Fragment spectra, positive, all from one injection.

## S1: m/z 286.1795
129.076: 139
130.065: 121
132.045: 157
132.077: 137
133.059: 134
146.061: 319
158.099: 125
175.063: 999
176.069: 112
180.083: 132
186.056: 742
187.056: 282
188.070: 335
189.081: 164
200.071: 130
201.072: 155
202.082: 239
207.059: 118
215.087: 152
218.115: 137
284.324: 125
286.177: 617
Losses from the precursor: C5H8 to 218.115. Tentative formulas, best first: C18H24NO2+ (score 0.70, explains 45%). Top candidate: [M+H]+ of C18H23NO2. If C18H24NO2+: main product ions: 200.071 C12H10NO2+, 188.070 C11H10NO2+, 186.056 C11H8NO2+, 146.061 C9H8NO+, 132.045 C8H6NO+, 130.065 C9H8N+. Eluted at 666 s.

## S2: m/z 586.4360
89.064: 116
100.074: 119
184.892: 96
271.163: 99
307.312: 137 (C20H39N2+)
324.216: 131
326.306: 96 (C20H40NO2+)
352.945: 112
418.250: 205 (C26H32N3O2+)
419.257: 126
420.264: 179 (C26H34N3O2+)
474.315: 999 (C30H40N3O2+)
475.316: 218
475.372: 109 (C32H47N2O+)
476.328: 94
478.377: 99 (C31H48N3O+)
519.249: 99
530.375: 441 (C34H48N3O2+ loss of C4H8)
531.385: 189
531.491: 144
532.392: 94 (C34H50N3O2+ loss of C4H6)
584.611: 142
Ion formula probably C38H56N3O2+. A better scan would help confirm this. Eluted at 703 s.

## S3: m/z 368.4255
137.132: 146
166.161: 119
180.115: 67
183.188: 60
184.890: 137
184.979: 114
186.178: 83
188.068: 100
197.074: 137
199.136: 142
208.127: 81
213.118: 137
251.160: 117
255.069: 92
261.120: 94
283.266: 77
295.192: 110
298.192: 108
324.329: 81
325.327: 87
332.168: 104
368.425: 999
Ion formula probably C25H54N+. Eluted at 727 s.

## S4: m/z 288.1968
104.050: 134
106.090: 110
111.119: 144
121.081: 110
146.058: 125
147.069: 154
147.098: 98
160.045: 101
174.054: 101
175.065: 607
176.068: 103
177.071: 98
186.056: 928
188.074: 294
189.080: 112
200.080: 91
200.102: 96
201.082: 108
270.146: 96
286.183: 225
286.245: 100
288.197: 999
Composition C18H26NO2+; not identified further. Some main peaks are unassigned, so the spectrum may be mixed. Eluted at 664 s.

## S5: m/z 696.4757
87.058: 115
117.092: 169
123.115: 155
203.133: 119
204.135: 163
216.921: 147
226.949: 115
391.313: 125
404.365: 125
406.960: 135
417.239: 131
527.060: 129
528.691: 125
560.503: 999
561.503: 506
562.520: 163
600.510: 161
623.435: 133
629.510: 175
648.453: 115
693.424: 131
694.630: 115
By mass alone: 117.092 C6H13O2+. Eluted at 752 s.

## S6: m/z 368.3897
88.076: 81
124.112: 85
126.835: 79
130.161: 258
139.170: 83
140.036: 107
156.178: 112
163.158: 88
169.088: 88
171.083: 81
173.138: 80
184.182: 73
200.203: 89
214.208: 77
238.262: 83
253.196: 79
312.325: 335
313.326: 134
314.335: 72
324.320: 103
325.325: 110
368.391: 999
Ion formula probably C24H50NO+. A better scan would help confirm this. Eluted at 663 s.

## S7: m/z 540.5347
106.982: 134
107.085: 108 (C8H11+)
107.967: 110
151.856: 100
200.952: 98
209.069: 122
236.260: 122
256.262: 200 (C16H34NO+)
264.087: 119
264.270: 999 (C18H34N+)
264.328: 113
265.272: 246
272.038: 113
272.251: 112
282.276: 196
284.297: 289 (C18H38NO+)
309.130: 112
372.175: 108
471.353: 103
471.968: 105
520.508: 100
540.537: 105 (C34H70NO3+ (precursor))
Ion formula probably C34H70NO3+. Eluted at 749 s.

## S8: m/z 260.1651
104.047: 178
108.083: 89
116.045: 108
118.068: 98
120.081: 98 (C8H10N+)
120.836: 126
121.092: 82
128.053: 100
130.069: 114
146.063: 136
146.092: 84
147.067: 450
148.074: 89
175.062: 999
176.059: 96
184.090: 96
186.059: 203
188.067: 189
188.104: 140
189.080: 175
200.116: 87
260.165: 605 (C16H22NO2+ (precursor))
[M+H]+ of C16H21NO2; best candidate, uncertain: 2-heptyl-3-hydroxy-4(1H)-Quinolone, CCCCCCCc1nc2ccccc2c(O)c1O. Likely class: Quinolines and derivatives. Eluted at 734 s.
Chance of each structure for C16H21NO2 [M+H]+: 2-heptyl-3-hydroxy-4(1H)-Quinolone, CCCCCCCc1nc2ccccc2c(O)c1O (63%); none of these (37%)

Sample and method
Species named by the depositors: Homo sapiens
Instrument: maXis
Preparation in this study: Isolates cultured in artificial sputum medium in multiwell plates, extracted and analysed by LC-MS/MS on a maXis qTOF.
Medium: artificial sputum medium
Material: culture
Title: CF Strains ASM Media
